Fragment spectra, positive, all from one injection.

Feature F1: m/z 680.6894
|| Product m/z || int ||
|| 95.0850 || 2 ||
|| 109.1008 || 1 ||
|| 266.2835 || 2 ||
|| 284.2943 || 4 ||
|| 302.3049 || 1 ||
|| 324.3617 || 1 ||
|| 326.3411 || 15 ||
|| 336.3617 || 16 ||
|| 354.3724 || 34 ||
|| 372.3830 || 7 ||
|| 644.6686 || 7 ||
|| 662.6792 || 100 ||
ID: Likely the lipid Cer 44:0;O2 (C44H89NO3, [M+H]+). Confidence 0.87. RT 1571 s.
Fragment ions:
  662.6792: C44H88NO2+ (loss of H2O)
  644.6686: C44H86NO+ (loss of 2 H2O)
  372.3830: C23H50NO2+
  354.3724: C23H48NO+
  336.3617: C23H46N+
  326.3411: C21H44NO+

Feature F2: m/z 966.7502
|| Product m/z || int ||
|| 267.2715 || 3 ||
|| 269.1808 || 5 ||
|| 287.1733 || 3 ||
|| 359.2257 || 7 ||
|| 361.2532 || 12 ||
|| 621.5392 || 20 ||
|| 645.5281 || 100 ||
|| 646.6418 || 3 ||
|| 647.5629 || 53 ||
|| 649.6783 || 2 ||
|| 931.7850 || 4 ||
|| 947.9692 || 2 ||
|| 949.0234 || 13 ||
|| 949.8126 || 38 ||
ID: Tentative composition C63H100NO6+. This scan alone may not settle the call. Confidence 0.75. RT 1572 s.
Fragment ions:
  647.5629: C44H73NO2+•
  621.5392: C46H69+
  361.2532: C26H33O+

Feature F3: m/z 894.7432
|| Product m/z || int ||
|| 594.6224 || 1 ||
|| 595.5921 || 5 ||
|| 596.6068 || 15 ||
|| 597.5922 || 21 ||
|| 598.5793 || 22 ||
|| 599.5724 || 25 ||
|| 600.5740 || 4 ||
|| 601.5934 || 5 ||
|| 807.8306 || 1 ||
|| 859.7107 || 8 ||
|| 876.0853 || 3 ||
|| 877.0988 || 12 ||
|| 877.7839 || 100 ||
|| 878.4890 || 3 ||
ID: Tentative composition C57H98NO6+. What was isolated is the M+2 isotope of that ion. RT 1573 s.

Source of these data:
Source given for the study: soil microbial community
Acquired on: LTQ Orbitrap Velos Pro
Preparation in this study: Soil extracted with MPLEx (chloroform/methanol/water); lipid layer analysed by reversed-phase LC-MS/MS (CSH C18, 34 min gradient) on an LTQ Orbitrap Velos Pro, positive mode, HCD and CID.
Time: 90 min after wet-up
Method: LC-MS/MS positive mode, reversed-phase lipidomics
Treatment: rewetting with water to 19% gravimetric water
Material: arid grassland soil
Dataset: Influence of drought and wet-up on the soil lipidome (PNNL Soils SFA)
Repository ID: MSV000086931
